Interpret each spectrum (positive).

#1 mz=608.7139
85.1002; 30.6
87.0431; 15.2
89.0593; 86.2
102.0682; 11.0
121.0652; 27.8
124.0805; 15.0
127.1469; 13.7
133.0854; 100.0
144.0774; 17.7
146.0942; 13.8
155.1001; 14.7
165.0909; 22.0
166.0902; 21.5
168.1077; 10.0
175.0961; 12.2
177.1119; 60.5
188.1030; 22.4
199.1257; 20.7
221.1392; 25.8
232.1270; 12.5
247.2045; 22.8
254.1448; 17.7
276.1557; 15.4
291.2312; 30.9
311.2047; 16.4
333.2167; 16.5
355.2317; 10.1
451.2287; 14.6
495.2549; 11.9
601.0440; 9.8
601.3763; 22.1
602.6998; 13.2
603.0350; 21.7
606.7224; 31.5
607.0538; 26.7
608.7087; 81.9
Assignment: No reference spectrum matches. No formula scored well. Fragments with one fitting formula: 127.1469 C9H19+, 121.0652 C8H9O+, 89.0593 C4H9O2+, 87.0431 C4H7O2+, 85.1002 C6H13+. RT = 368 s

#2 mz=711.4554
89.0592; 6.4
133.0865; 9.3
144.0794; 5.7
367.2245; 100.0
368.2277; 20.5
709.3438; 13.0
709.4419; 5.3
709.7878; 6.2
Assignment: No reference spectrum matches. No formula scored well. Fragments with one fitting formula: 89.0592 C4H9O2+. RT = 365 s

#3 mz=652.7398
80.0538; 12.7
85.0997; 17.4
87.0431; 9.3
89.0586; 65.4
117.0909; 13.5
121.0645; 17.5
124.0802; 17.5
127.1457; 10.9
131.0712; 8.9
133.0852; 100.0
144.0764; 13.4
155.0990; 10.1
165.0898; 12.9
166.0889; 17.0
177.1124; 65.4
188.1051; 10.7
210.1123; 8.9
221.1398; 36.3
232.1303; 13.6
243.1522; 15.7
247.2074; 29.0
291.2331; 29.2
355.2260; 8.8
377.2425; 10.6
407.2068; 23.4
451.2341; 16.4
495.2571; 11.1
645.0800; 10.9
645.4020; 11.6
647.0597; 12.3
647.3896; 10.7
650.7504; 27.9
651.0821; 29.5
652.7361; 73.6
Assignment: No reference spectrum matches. No formula scored well. Fragments with one fitting formula: 89.0586 C4H9O2+, 87.0431 C4H7O2+. RT = 367 s

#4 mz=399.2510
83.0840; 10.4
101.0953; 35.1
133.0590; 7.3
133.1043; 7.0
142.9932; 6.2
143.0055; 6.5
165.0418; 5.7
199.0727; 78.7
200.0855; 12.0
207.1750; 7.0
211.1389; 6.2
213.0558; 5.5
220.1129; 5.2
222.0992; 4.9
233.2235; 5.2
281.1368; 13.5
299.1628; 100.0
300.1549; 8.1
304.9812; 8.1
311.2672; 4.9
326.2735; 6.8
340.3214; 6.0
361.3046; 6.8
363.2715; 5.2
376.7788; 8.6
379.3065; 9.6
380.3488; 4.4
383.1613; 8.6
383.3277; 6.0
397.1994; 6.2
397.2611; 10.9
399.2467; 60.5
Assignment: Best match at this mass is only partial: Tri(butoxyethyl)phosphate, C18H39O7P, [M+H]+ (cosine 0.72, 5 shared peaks). No formula scored well. RT = 365 s

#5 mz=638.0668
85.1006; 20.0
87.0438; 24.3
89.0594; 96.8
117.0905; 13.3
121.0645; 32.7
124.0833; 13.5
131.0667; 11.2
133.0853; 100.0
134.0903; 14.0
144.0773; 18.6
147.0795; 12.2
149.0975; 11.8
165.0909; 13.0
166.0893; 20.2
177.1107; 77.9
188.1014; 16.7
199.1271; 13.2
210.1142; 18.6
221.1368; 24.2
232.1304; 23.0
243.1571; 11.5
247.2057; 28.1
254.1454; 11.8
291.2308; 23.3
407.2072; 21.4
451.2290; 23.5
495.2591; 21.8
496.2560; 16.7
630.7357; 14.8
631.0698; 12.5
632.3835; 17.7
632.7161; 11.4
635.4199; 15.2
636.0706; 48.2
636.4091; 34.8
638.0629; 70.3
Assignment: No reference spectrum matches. No formula scored well. Fragments with one fitting formula: 89.0594 C4H9O2+, 87.0438 C4H7O2+, 85.1006 C6H13+. RT = 367 s

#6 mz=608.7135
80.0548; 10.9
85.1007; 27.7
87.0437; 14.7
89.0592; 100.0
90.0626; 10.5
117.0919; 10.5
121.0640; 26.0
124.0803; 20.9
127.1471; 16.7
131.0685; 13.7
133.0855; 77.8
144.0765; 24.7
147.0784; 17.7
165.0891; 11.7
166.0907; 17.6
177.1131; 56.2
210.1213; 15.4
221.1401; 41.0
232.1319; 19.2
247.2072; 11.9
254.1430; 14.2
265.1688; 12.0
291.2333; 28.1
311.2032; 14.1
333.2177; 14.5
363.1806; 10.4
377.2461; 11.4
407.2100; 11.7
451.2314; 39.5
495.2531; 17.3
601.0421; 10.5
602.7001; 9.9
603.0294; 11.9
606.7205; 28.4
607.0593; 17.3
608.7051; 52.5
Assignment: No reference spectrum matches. No formula scored well. Fragments with one fitting formula: 127.1471 C9H19+, 89.0592 C4H9O2+, 87.0437 C4H7O2+, 85.1007 C6H13+. RT = 368 s

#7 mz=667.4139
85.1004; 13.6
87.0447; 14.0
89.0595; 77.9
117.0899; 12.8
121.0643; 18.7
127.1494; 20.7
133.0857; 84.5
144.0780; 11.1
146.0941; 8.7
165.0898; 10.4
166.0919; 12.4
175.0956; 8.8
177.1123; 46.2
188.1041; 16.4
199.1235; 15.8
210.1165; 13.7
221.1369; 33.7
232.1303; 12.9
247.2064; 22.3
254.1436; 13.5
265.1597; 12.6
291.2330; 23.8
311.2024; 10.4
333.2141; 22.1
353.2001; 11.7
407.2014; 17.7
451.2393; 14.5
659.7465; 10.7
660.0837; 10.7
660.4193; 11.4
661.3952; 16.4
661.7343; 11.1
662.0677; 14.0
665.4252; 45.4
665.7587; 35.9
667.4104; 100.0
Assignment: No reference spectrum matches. No formula scored well. Fragments with one fitting formula: 89.0595 C4H9O2+, 87.0447 C4H7O2+, 85.1004 C6H13+. RT = 367 s

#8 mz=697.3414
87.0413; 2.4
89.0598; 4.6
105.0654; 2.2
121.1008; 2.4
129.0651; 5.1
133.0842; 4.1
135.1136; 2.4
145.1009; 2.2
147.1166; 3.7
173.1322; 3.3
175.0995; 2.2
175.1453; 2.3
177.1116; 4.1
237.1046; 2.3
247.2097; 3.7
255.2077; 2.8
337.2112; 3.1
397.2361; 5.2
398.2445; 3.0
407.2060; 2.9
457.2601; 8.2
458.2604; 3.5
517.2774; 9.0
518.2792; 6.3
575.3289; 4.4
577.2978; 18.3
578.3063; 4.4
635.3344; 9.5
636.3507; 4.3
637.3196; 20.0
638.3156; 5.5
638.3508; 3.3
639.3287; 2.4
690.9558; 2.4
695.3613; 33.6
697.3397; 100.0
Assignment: Tentative composition C33H54NaO14+. A better scan would help confirm this. (p = 0.76). RT = 363 s.
Assigned peaks: 697.3397 = precursor; 636.3507 = C32H53NaO11+•; 575.3289 = C25H51O14+; 517.2774 = C27H42NaO8+; 458.2604 = C25H39NaO6+•; 407.2060 = C22H31O7+; 397.2361 = C23H34NaO4+; 337.2112 = C21H30NaO2+; 173.1322 = C13H17+; 147.1166 = C11H15+; 145.1009 = C11H13+; 121.1008 = C9H13+; 89.0598 = C4H9O2+

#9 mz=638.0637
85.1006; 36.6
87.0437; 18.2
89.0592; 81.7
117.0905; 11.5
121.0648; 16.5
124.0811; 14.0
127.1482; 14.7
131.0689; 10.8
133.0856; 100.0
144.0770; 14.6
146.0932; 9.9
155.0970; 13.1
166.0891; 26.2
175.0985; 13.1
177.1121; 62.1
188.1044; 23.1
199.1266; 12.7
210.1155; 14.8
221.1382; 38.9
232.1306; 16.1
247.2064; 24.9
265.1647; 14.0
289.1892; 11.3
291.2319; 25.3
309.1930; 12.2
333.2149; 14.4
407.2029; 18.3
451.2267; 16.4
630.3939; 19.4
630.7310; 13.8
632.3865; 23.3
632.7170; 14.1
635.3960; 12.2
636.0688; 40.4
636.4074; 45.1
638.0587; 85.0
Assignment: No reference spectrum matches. No formula scored well. Fragments with one fitting formula: 127.1482 C9H19+, 121.0648 C8H9O+, 89.0592 C4H9O2+, 87.0437 C4H7O2+, 85.1006 C6H13+. RT = 368 s

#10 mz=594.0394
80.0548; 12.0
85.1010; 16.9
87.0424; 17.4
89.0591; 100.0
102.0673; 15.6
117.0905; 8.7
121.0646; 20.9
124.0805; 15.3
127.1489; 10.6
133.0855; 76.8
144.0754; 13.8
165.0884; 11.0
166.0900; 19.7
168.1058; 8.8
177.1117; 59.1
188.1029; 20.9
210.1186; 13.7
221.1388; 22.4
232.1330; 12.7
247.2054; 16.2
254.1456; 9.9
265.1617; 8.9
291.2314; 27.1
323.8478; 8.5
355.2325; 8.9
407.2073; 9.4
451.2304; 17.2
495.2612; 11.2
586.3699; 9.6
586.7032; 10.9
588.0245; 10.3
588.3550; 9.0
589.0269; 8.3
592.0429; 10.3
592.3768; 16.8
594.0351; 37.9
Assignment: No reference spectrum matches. No formula scored well. Fragments with one fitting formula: 89.0591 C4H9O2+, 85.1010 C6H13+. RT = 369 s

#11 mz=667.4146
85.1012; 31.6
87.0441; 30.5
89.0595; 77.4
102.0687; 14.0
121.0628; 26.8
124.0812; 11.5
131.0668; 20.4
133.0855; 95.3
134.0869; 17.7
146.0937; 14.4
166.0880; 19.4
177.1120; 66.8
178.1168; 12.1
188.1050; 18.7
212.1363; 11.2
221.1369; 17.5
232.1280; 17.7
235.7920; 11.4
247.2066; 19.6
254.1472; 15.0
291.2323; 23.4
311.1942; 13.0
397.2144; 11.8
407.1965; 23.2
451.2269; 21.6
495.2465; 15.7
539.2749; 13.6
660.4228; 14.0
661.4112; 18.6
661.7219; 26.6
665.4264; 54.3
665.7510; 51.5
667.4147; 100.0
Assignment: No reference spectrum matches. No formula scored well. Fragments with one fitting formula: 89.0595 C4H9O2+, 87.0441 C4H7O2+, 85.1012 C6H13+. RT = 366 s

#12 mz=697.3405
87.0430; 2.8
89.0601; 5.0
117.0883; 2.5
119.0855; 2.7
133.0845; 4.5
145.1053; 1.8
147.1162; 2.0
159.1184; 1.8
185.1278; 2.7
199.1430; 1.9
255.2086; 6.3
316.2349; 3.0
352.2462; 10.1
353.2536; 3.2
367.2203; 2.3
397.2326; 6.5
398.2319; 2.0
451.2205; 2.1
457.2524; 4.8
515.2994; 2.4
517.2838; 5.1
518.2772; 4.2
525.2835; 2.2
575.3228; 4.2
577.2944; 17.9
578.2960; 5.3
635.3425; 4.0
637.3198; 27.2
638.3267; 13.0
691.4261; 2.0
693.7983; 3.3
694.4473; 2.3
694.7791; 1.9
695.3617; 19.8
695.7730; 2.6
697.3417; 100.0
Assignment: Tentative composition C33H54NaO14+. A better scan would help confirm this. (p = 0.76). RT = 364 s.
Assigned peaks: 697.3417 = precursor; 635.3425 = C32H52NaO11+; 577.2944 = C29H46NaO10+; 525.2835 = C31H41O7+; 517.2838 = C22H45O13+; 457.2524 = C25H38NaO6+; 397.2326 = C23H34NaO4+; 353.2536 = C17H37O7+; 147.1162 = C11H15+; 119.0855 = C9H11+; 89.0601 = C4H9O2+; 87.0430 = C4H7O2+

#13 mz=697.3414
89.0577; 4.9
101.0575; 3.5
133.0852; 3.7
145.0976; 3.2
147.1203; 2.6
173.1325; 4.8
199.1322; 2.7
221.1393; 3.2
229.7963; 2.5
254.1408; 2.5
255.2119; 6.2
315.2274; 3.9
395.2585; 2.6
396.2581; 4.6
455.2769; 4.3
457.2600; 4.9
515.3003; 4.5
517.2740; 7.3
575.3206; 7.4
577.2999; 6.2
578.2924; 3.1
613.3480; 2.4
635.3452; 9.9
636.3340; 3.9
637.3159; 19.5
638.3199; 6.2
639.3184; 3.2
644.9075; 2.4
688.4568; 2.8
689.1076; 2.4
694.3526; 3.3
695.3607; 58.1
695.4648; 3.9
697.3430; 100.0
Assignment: Tentative composition C33H54NaO14+. A better scan would help confirm this. RT = 362 s

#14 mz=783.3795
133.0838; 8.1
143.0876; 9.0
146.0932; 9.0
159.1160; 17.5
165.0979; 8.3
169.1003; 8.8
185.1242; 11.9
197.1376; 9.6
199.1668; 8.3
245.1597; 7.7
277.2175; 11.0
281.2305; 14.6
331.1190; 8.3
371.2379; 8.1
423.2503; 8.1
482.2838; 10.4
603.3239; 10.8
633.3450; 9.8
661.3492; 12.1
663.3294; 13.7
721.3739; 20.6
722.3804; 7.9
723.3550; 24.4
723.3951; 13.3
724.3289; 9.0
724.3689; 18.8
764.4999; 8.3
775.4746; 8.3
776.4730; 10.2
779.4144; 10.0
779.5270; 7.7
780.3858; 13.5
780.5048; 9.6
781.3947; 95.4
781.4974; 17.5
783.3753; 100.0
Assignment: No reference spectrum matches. No formula scored well. Precursor loses C2H4O2 to 723.3550. Fragments with one fitting formula: 169.1003 C13H13+, 159.1160 C12H15+. RT = 362 s

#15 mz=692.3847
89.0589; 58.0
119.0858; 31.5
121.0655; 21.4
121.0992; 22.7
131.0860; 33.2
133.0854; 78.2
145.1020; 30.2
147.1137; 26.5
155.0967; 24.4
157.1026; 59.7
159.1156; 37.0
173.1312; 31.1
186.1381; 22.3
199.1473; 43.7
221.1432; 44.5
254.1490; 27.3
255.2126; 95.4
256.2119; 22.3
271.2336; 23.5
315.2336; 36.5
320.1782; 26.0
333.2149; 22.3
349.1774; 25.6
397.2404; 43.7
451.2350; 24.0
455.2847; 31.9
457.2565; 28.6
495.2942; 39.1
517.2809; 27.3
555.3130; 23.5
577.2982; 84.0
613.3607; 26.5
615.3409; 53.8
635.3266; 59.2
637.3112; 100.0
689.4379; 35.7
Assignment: Tentative composition C33H58NO14+. A better scan would help confirm this. RT = 364 s

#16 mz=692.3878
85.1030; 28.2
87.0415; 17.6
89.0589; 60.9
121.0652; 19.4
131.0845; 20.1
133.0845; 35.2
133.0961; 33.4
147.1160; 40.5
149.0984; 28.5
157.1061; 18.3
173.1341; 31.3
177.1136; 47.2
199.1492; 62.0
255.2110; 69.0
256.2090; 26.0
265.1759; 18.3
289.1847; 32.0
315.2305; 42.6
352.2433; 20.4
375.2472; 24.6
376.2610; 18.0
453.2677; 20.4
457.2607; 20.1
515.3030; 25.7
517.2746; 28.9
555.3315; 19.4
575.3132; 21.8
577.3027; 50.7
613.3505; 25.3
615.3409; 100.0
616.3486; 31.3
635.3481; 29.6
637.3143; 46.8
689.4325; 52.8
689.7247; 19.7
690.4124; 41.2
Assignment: Tentative composition C33H58NO14+. A better scan would help confirm this. RT = 363 s

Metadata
Species: Homo sapiens
Mass spectrometer: maXis impact HD
Sample: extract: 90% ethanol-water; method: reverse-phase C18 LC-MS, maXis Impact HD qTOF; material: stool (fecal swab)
Title: American Gut Phase 1 - Metabolomics
Accession: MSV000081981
